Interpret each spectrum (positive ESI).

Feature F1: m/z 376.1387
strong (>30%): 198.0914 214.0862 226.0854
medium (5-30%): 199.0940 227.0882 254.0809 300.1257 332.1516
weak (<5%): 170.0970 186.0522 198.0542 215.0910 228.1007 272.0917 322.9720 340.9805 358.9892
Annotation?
Likely formula C19H21NO7 ([M+H]+, ion C19H22NO7+). Elutes at 178 s.
Peaks: 198.0914: C13H12NO+ (C6H10O6 lost); 214.0862: C13H12NO2+ (C6H10O5 lost); 226.0854: C14H12NO2+ (C5H10O5 lost); 254.0809: C15H12NO3+ (C4H10O4 lost)

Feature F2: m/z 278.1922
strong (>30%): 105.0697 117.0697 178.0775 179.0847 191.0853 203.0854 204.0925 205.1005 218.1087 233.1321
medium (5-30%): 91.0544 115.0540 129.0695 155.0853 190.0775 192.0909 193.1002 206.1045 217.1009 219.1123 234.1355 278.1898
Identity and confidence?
By mass alone: 117.0697 C9H9+, 105.0697 C8H9+, 91.0544 C7H7+. Often a marker: 91.0544 (benzyl or tropylium); isomers are possible. Elutes at 273 s.

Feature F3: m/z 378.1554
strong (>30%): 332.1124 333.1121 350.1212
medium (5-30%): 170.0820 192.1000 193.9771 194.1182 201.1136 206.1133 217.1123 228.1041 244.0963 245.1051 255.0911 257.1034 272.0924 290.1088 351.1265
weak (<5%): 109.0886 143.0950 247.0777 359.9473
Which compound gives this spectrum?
Tentative composition C19H24NO7+. This scan alone may not settle the call. Elutes at 217 s.
Peaks: 194.1182: C11H16NO2+ (C8H8O5 lost); 201.1136: C13H15NO+•; 244.0963: C14H14NO3+ (C5H10O4 lost); 245.1051: C14H15NO3+•; 272.0924: C15H14NO4+ (C4H10O3 lost); 332.1124: C17H18NO6+ (C2H6O lost); 350.1212: C17H20NO7+ (C2H4 lost)

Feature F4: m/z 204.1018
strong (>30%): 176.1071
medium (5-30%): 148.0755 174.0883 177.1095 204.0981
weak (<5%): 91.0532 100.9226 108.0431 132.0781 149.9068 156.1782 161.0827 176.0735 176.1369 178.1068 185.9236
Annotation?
Tentative composition C12H14NO2+. Another ion of the same compound would help confirm this. Elutes at 51 s.
Peaks: 148.0755: C9H10NO+ (C3H4O lost); 176.1071: C11H14NO+ (CO lost)

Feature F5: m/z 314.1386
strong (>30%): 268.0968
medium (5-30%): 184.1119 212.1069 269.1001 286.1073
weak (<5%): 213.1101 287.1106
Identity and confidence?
[M+H]+ of C18H19NO4, probably Coumarin 314, CCOC(=O)c1cc2cc3c4c(c2oc1=O)CCCN4CCC3. Class: Coumarins and derivatives. Elutes at 331 s.
Possible structures for C18H19NO4 [M+H]+ (probability): Coumarin 314, CCOC(=O)c1cc2cc3c4c(c2oc1=O)CCCN4CCC3 (89%); something else (11%)
Peaks: 184.1119: C13H14N+ (C5H6O4 lost); 212.1069: C14H14NO+ (C4H6O3 lost); 268.0968: C16H14NO3+ (C2H6O lost); 286.1073: C16H16NO4+ (C2H4 lost)

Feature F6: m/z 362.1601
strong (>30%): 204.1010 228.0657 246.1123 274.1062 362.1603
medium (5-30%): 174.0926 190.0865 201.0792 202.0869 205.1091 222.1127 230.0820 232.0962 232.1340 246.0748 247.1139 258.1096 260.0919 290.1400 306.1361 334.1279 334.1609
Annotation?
Tentative composition C19H24NO6+. Elutes at 325 s.
Peaks: 190.0865: C11H12NO2+ (C8H12O4 lost); 202.0869: C12H12NO2+ (C7H12O4 lost); 204.1010: C12H14NO2+ (C7H10O4 lost); 205.1091: C12H15NO2+•; 222.1127: C12H16NO3+ (C7H8O3 lost); 228.0657: C13H10NO3+ (C6H14O3 lost); 230.0820: C13H12NO3+ (C6H12O3 lost); 232.0962: C13H14NO3+ (C6H10O3 lost); 232.1340: C14H18NO2+ (C5H6O4 lost); 246.0748: C13H12NO4+ (C6H12O2 lost); 246.1123: C14H16NO3+ (C5H8O3 lost); 258.1096: C12H18O6+•; 260.0919: C14H14NO4+ (C5H10O2 lost); 274.1062: C15H16NO4+ (C4H8O2 lost); 334.1279: C17H20NO6+ (C2H4 lost); 362.1603: precursor

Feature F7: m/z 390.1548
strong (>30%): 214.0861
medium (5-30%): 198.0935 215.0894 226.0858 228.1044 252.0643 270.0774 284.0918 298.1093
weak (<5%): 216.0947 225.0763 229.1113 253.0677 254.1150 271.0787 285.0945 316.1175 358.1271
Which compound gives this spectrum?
Likely formula C20H23NO7 ([M+H]+, ion C20H24NO7+). This scan alone may not settle the call. Elutes at 184 s.
Peaks: 214.0861: C13H12NO2+ (C7H12O5 lost); 226.0858: C14H12NO2+ (C6H12O5 lost); 284.0918: C16H14NO4+ (C4H10O3 lost)

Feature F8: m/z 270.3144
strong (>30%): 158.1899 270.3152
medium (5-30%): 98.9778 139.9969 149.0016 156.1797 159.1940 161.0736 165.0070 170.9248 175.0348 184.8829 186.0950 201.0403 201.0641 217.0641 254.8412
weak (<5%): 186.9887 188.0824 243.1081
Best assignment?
Tentative composition C18H40N+. Elutes at 361 s.

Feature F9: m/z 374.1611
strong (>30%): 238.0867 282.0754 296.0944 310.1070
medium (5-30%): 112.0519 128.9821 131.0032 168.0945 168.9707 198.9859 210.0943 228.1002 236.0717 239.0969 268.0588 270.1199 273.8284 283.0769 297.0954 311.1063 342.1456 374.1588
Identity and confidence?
Tentative composition C20H24NO6+. This scan alone may not settle the call. Elutes at 197 s.

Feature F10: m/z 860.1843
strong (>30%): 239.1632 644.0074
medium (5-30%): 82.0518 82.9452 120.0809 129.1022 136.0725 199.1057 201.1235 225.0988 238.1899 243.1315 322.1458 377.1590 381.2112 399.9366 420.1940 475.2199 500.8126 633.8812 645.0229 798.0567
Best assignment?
By mass alone: 129.1022 C6H13N2O+, 120.0809 C8H10N+. Elutes at 330 s.

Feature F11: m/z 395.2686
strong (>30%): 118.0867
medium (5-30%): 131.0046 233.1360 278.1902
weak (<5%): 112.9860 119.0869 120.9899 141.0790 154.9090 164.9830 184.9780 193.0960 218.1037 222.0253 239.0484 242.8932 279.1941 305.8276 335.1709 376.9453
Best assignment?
Tentative formulas, best first: C25H35N2O2+ 0.29. By mass alone: 118.0867 C5H12NO2+. Elutes at 274 s.

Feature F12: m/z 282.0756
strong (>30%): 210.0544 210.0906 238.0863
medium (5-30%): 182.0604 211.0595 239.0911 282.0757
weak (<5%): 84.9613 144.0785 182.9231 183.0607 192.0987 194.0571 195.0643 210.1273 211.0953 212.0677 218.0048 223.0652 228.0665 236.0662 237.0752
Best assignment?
Likely formula C16H11NO4 ([M+H]+, ion C16H12NO4+). Elutes at 15 s.
Peaks: 182.0604: C12H8NO+ (C4H4O3 lost); 210.0544: C13H8NO2+ (C3H4O2 lost); 210.0906: C14H12NO+ (C2O3 lost); 238.0863: C15H12NO2+ (CO2 lost); 282.0757: precursor

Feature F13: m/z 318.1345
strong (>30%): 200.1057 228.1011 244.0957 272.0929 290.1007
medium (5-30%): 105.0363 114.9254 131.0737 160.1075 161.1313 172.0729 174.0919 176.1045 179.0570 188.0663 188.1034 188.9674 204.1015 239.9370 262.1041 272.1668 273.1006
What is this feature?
Tentative composition C17H20NO5+. Elutes at 267 s.
Peaks: 161.1313: C12H17+ (C5H3NO5 lost); 174.0919: C11H12NO+ (C6H8O4 lost); 200.1057: C13H14NO+ (C4H6O4 lost); 204.1015: C12H14NO2+ (C5H6O3 lost); 228.1011: C14H14NO2+ (C3H6O3 lost); 244.0957: C14H14NO3+ (C3H6O2 lost); 273.1006: C15H15NO4+•; 290.1007: C15H16NO5+ (C2H4 lost)

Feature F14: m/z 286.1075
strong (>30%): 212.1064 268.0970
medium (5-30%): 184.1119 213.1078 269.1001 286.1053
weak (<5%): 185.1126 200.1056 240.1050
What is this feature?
[M+H]+ of C16H15NO4; best candidate, uncertain: Coumarin 343, O=C(O)c1cc2cc3c4c(c2oc1=O)CCCN4CCC3. Class: Coumarins and derivatives. Elutes at 335 s.
Possible structures for C16H15NO4 [M+H]+ (probability): Coumarin 343, O=C(O)c1cc2cc3c4c(c2oc1=O)CCCN4CCC3 (65%); something else (35%)
Peaks: 184.1119: C13H14N+ (C3H2O4 lost); 212.1064: C14H14NO+ (C2H2O3 lost); 268.0970: C16H14NO3+ (H2O lost); 286.1053: precursor

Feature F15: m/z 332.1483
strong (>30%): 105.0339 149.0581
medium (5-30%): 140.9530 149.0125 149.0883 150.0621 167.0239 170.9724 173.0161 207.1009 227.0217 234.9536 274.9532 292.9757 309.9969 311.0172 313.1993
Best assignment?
Tentative composition C18H22NO5+. Another ion of the same compound would help confirm this. Much of the strong signal is not assigned to this ion. Elutes at 358 s.

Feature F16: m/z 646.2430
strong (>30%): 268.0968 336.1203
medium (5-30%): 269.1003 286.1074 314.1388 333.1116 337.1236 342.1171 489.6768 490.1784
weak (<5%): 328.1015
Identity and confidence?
Tentative formulas, best first: C39H36NO8+ 0.39. Elutes at 334 s.

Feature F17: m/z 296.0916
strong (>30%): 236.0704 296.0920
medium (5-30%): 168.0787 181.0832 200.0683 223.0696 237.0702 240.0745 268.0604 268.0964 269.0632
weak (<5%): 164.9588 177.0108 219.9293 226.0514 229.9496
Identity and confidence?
Tentative composition C17H14NO4+. This scan alone may not settle the call. Elutes at 111 s.
Peaks: 236.0704: C15H10NO2+ (C2H4O2 lost); 268.0604: C15H10NO4+ (C2H4 lost); 268.0964: C16H14NO3+ (CO lost); 296.0920: precursor

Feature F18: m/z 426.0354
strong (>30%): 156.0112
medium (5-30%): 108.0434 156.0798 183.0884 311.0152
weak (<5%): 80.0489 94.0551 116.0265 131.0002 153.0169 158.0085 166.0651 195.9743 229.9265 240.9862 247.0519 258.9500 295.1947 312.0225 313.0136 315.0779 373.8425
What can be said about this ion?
Likely formula C15H15N5O4S3 ([M+H]+, ion C15H16N5O4S3+). Elutes at 234 s.
Possible structures for C15H15N5O4S3 [M+H]+ (probability): Cc1nnc(NS(=O)(=O)c2ccc(NS(=O)(=O)c3ccc(N)cc3)cc2)s1 (in silico) (23%); something else (77%)
Peaks: 108.0434: C6H6NO+; 156.0112: C6H6NO2S+; 156.0798: C11H10N+; 311.0152: C12H11N2O4S2+ (C3H5N3S lost)

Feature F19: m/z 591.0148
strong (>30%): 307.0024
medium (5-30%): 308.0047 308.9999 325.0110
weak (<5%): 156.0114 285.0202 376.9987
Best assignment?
Composition C20H18Cl2N8NaO4S2+; not identified further. Elutes at 176 s.

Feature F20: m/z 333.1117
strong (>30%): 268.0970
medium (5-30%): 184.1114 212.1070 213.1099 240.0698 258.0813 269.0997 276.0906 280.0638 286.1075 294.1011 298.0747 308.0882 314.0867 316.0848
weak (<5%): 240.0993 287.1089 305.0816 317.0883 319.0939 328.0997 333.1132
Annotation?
Reads as metal adduct ion. Elutes at 335 s.

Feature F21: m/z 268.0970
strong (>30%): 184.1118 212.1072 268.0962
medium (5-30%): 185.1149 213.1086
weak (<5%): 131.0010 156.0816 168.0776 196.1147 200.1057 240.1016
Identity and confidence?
Composition C16H14NO3+; not identified further. This scan alone may not settle the call. Elutes at 309 s.
Possible structures for C16H15NO4 [M+H-H2O]+ (probability): Coumarin 343, O=C(O)c1cc2cc3c4c(c2oc1=O)CCCN4CCC3 (30%); something else (70%)
Peaks: 184.1118: C13H14N+ (C3O3 lost); 212.1072: C14H14NO+ (C2O2 lost); 240.1016: C15H14NO2+ (CO lost); 268.0962: precursor

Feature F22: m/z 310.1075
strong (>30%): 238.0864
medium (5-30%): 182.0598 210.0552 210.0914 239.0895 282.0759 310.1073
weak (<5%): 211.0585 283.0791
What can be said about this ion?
Tentative composition C18H16NO4+. Elutes at 163 s.
Peaks: 182.0598: C12H8NO+ (C6H8O3 lost); 210.0552: C13H8NO2+ (C5H8O2 lost); 210.0914: C14H12NO+ (C4H4O3 lost); 238.0864: C15H12NO2+ (C3H4O2 lost); 282.0759: C16H12NO4+ (C2H4 lost); 310.1073: precursor

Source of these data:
Mass spectrometer: impact
Run type: standard
Material: standard mix (sulfamethazine, sulfadimethoxine)
Method: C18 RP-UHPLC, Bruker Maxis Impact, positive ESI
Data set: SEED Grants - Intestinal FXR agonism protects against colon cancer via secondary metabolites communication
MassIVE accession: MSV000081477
